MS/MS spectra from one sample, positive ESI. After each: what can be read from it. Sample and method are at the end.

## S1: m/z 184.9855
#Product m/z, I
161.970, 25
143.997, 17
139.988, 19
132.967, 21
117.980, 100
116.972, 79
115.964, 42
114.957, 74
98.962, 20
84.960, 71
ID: Likely inorganic or metal-containing ion. Elutes at 6.8 min.

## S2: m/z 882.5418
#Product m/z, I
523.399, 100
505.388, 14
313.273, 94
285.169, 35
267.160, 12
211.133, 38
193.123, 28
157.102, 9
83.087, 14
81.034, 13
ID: C43H80NO17+; most likely C43H76O17 as [M+NH4]+. No structure assigned. Elutes at 6.6 min.
Peak assignments: 523.399 = C31H55O6+ | 313.273 = C19H37O3+ | 267.160 = C15H23O4+ | 211.133 = C12H19O3+ | 193.123 = C12H17O2+ | 157.102 = C12H13+ | 83.087 = C6H11+ | 81.034 = C5H5O+

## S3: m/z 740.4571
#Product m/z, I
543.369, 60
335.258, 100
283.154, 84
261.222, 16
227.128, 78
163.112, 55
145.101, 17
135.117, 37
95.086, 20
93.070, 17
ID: Tentative composition C39H66NO12+. Elutes at 7.2 min.
Peak assignments: 543.369 = C33H51O6+ | 335.258 = C21H35O3+ | 283.154 = C15H23O5+ | 261.222 = C18H29O+ | 227.128 = C12H19O4+ | 163.112 = C11H15O+ | 145.101 = C11H13+ | 135.117 = C10H15+ | 95.086 = C7H11+ | 93.070 = C7H9+

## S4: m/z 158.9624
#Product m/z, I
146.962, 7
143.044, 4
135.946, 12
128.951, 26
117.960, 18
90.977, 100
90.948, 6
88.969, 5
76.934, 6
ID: Likely inorganic or metal-containing ion. Elutes at 7.3 min.

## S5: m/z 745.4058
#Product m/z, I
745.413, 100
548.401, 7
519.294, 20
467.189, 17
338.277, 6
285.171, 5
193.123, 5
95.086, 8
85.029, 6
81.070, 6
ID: Small ions: 95.086 C7H11+, 85.029 C4H5O2+, 81.070 C6H9+. Formula: undetermined. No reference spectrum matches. Elutes at 7.3 min.

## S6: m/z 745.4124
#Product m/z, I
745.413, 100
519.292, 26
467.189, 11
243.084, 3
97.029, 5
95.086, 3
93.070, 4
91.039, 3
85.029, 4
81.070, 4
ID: Tentative composition C39H62NaO12+. A better scan would help confirm this. Elutes at 7.3 min.
Peak assignments: 745.413 = C39H62NaO12+ (precursor) | 519.292 = C27H44NaO8+ | 467.189 = C21H32NaO10+ | 243.084 = C9H16NaO6+ | 97.029 = C5H5O2+ | 95.086 = C7H11+ | 93.070 = C7H9+ | 91.039 = C3H7O3+ | 85.029 = C4H5O2+ | 81.070 = C6H9+
Candidates for C39H62O12 [M+Na]+, with the chance of each: CC1CCC2(OC1)OC1CC3C4CC=C5CC(OC6OC(CO)C(O)C(OC7OC(C)C(O)C(O)C7O)C6O)CCC5(C)C4CCC3(C)C1C2C 6% | CC1CCC2(OC1)OC1CC3C4CC=C5CC(OC6OC(COC7OC(C)C(O)C(O)C7O)C(O)C(O)C6O)CCC5(C)C4CCC3(C)C1C2C 6% | Borassoside D, CC1CCC2(OC1)OC1CC3C4CC=C5CC(OC6OC(CO)C(OC7OC(C)C(O)C(O)C7O)C(O)C6O)CCC5(C)C4CCC3(C)C1C2C 6% | not listed 82%

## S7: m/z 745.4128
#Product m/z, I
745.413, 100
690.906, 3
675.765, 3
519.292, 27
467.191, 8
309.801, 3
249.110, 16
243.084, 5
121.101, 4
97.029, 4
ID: Tentative composition C39H62NaO12+. Elutes at 7.1 min.

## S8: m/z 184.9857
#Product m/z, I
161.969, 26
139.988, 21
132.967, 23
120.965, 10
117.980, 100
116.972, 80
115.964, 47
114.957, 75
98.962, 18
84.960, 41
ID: Likely inorganic or metal-containing ion. Elutes at 7.7 min.

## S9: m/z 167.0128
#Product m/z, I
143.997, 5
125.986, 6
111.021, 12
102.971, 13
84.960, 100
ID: Likely inorganic or metal-containing ion. Elutes at 7.7 min.

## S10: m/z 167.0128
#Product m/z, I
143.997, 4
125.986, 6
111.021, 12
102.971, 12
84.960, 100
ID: Likely inorganic or metal-containing ion. Elutes at 7.8 min.

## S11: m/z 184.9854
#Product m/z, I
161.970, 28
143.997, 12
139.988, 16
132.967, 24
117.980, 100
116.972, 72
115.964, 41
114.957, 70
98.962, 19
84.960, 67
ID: Likely inorganic or metal-containing ion. Elutes at 6.7 min.

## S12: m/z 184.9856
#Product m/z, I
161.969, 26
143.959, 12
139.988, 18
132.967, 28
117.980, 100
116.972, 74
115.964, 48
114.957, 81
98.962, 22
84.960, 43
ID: Likely inorganic or metal-containing ion. Elutes at 7.7 min.

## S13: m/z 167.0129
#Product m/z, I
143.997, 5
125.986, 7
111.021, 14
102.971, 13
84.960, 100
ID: Likely inorganic or metal-containing ion. Elutes at 7.8 min.

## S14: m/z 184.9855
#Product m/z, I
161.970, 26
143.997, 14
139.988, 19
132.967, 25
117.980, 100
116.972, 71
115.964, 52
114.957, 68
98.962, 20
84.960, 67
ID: Likely inorganic or metal-containing ion. Elutes at 6.9 min.

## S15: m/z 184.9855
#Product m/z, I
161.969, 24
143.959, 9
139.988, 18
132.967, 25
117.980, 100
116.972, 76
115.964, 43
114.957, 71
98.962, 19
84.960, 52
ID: Likely inorganic or metal-containing ion. Elutes at 7.2 min.

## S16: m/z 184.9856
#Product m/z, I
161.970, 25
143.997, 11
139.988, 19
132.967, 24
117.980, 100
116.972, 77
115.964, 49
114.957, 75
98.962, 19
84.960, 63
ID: Likely inorganic or metal-containing ion. Elutes at 7.1 min.

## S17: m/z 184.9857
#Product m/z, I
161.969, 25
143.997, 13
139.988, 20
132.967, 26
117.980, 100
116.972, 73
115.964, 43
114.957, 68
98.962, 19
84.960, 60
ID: Likely inorganic or metal-containing ion. Elutes at 7.0 min.

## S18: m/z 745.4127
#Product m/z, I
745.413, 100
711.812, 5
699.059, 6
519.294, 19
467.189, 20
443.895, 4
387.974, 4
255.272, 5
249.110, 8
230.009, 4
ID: Tentative composition C39H62NaO12+. Elutes at 7.2 min.
Peak assignments: 745.413 = C39H62NaO12+ (precursor) | 519.294 = C27H44NaO8+ | 467.189 = C21H32NaO10+ | 249.110 = C12H18NaO4+
Candidates for C39H62O12 [M+Na]+, with the chance of each: CC1CCC2(OC1)OC1CC3C4CC=C5CC(OC6OC(CO)C(O)C(OC7OC(C)C(O)C(O)C7O)C6O)CCC5(C)C4CCC3(C)C1C2C 9% | CC1CCC2(OC1)OC1CC3C4CC=C5CC(OC6OC(COC7OC(C)C(O)C(O)C7O)C(O)C(O)C6O)CCC5(C)C4CCC3(C)C1C2C 9% | Borassoside D, CC1CCC2(OC1)OC1CC3C4CC=C5CC(OC6OC(CO)C(OC7OC(C)C(O)C(O)C7O)C(O)C6O)CCC5(C)C4CCC3(C)C1C2C 8% | not listed 74%

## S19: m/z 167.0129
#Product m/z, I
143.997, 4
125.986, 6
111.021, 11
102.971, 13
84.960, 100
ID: Likely inorganic or metal-containing ion. Elutes at 7.6 min.

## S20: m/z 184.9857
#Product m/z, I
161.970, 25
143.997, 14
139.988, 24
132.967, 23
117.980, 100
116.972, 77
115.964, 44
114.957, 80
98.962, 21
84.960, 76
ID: Likely inorganic or metal-containing ion. Elutes at 6.6 min.

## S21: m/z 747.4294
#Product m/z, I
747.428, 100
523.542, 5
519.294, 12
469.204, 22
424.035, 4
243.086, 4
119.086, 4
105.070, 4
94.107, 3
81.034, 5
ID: Tentative composition C39H64NaO12+. A better scan would help confirm this. Elutes at 6.8 min.
Peak assignments: 747.428 = C39H64NaO12+ (precursor) | 519.294 = C27H44NaO8+ | 469.204 = C21H34NaO10+ | 119.086 = C9H11+ | 105.070 = C8H9+ | 81.034 = C5H5O+

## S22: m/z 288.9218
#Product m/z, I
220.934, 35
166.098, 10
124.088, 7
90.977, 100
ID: Likely inorganic or metal-containing ion. Elutes at 7.9 min.

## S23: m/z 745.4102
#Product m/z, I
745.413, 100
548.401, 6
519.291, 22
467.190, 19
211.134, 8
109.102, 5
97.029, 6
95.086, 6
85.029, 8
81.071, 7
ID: Tentative composition C39H62NaO12+. A better scan would help confirm this. Elutes at 7.3 min.
Peak assignments: 745.413 = C39H62NaO12+ (precursor) | 467.190 = C21H32NaO10+ | 211.134 = C12H19O3+ | 109.102 = C8H13+ | 97.029 = C5H5O2+ | 95.086 = C7H11+ | 85.029 = C4H5O2+ | 81.071 = C6H9+
Candidates for C39H62O12 [M+Na]+, with the chance of each: CC1CCC2(OC1)OC1CC3C4CC=C5CC(OC6OC(CO)C(O)C(OC7OC(C)C(O)C(O)C7O)C6O)CCC5(C)C4CCC3(C)C1C2C 5% | CC1CCC2(OC1)OC1CC3C4CC=C5CC(OC6OC(COC7OC(C)C(O)C(O)C7O)C(O)C(O)C6O)CCC5(C)C4CCC3(C)C1C2C 5% | Borassoside D, CC1CCC2(OC1)OC1CC3C4CC=C5CC(OC6OC(CO)C(OC7OC(C)C(O)C(O)C7O)C(O)C6O)CCC5(C)C4CCC3(C)C1C2C 4% | not listed 86%

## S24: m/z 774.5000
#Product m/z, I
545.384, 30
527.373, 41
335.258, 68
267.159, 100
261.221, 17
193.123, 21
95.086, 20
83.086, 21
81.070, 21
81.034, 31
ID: Small ions: 95.086 C7H11+, 83.086 C6H11+, 81.070 C6H9+. Formula: undetermined. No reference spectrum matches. Elutes at 6.9 min.

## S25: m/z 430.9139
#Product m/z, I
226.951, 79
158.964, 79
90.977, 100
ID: Probably not a sample metabolite as such: salt cluster ion, C6H6O12Na7+. Elutes at 7.9 min.

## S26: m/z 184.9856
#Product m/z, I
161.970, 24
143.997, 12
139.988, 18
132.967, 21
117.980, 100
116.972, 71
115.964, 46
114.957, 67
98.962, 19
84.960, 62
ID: Likely inorganic or metal-containing ion. Elutes at 7.0 min.

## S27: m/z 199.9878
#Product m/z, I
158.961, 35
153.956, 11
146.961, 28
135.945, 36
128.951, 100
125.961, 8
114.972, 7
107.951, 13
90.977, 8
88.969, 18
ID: Likely inorganic or metal-containing ion. Elutes at 6.8 min.

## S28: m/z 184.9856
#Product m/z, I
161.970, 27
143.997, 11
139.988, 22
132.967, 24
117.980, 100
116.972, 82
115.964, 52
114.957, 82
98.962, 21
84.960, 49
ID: Likely inorganic or metal-containing ion. Elutes at 7.6 min.

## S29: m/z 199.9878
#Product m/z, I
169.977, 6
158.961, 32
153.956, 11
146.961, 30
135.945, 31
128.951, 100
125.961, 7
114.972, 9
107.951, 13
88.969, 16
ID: Likely inorganic or metal-containing ion. Elutes at 6.5 min.

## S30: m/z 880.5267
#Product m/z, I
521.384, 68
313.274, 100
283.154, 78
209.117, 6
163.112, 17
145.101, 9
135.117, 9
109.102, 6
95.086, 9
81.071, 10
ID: C43H78NO17+; most likely C43H74O17 as [M+NH4]+. No structure assigned. Elutes at 7.1 min.
Peak assignments: 521.384 = C31H53O6+ | 313.274 = C19H37O3+ | 283.154 = C15H23O5+ | 209.117 = C12H17O3+ | 163.112 = C11H15O+ | 145.101 = C11H13+ | 135.117 = C10H15+ | 109.102 = C8H13+ | 95.086 = C7H11+ | 81.071 = C6H9+

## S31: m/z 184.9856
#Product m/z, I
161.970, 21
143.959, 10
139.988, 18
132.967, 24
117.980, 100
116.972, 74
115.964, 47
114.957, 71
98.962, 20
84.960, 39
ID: Likely inorganic or metal-containing ion. Elutes at 7.8 min.

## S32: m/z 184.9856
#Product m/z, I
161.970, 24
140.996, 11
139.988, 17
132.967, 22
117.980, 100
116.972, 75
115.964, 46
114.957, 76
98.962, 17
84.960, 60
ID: Likely inorganic or metal-containing ion. Elutes at 7.3 min.

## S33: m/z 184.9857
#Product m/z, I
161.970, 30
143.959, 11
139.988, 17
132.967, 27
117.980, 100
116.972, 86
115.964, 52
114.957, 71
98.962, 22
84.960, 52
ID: Likely inorganic or metal-containing ion. Elutes at 7.5 min.

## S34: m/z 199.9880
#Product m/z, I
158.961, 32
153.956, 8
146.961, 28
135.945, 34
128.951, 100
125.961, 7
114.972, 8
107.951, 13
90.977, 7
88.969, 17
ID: Likely inorganic or metal-containing ion. Elutes at 6.6 min.

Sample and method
Organism: Stachytarpheta cayennensis
MS platform: Q Exactive
Latitude and longitude as deposited: 21.63 N, 158.05 W
Material: plant
Extract: methanol-water (4:1)
Method: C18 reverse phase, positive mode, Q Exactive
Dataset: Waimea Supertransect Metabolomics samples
